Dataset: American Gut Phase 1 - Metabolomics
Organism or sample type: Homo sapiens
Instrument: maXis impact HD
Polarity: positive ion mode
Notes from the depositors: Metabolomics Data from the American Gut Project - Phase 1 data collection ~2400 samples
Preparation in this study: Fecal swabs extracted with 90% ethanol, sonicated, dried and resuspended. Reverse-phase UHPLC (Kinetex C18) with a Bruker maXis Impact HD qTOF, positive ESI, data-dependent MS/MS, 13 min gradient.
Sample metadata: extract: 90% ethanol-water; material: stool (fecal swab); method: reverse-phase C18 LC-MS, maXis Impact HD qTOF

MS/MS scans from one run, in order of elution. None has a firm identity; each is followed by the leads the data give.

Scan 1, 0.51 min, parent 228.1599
m/z 116.0724:10, 138.0226:10, 150.1247:26, 168.1392:53, 181.9475:14, 186.0189:13, 186.0728:11, 204.9825:19, 207.0227:10, 210.1497:221 = C12H20NO2+ (loss of H2O), 211.1507:39, 220.0448:11, 222.0267:12, 228.1597:999 = C12H22NO3+ (precursor).
Assignment: Best ion formula, uncertain: C12H22NO3+.

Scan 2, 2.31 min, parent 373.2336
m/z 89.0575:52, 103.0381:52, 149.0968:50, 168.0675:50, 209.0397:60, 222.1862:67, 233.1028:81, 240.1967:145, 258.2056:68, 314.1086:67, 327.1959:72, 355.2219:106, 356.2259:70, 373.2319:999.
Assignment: Neutral losses: H2O to 355.2219. Tentative formulas, best first: C18H33N2O6+ 0.63. The first would be C18H32N2O6 as [M+H]+. Assuming C18H33N2O6+: assigned ions: 355.2219 C18H31N2O5+, 258.2056 C14H28NO3+, 240.1967 C14H26NO2+, 233.1028 C10H17O6+, 103.0381 C4H7O3+.

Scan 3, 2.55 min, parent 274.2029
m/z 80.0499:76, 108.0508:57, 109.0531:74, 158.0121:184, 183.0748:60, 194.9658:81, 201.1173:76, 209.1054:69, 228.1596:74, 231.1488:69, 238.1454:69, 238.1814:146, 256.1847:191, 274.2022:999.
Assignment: Best ion formula, uncertain: C14H28NO4+. A better scan would help confirm this.

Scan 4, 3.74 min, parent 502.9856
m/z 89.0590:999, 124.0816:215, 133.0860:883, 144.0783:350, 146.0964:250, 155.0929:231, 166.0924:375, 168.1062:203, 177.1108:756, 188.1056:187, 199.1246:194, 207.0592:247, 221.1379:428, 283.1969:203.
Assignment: Low-mass fragments fit 146.0964 C10H12N+, 89.0590 C4H9O2+. Often a marker: 89.0590 (polyethylene glycol unit); isomers are possible.

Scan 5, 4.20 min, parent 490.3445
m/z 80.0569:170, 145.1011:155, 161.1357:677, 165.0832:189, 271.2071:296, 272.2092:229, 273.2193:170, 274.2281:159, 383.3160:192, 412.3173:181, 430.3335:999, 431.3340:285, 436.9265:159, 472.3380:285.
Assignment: Low-mass fragments fit 145.1011 C11H13+.

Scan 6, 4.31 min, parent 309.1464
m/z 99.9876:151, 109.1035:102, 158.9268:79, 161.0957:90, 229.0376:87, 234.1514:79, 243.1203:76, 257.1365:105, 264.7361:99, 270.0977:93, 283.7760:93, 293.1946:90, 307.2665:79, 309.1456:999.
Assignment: Best ion formula, uncertain: C18H22NaO3+. Another ion of the same compound would help confirm this.

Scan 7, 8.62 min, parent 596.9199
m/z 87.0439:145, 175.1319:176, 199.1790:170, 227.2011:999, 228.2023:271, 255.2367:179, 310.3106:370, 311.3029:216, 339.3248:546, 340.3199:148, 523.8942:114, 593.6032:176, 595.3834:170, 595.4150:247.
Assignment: Low-mass fragments fit 87.0439 C4H7O2+.

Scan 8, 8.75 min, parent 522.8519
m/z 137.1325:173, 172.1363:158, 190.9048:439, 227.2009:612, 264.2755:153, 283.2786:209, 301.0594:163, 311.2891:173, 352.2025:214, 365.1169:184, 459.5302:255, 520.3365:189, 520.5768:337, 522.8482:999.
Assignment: Low-mass fragments fit 137.1325 C10H17+.

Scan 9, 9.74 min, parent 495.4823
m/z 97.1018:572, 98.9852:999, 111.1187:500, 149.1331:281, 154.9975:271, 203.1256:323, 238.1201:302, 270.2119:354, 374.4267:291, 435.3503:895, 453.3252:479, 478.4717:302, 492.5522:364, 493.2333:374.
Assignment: Low-mass fragments fit 149.1331 C11H17+, 97.1018 C7H13+.
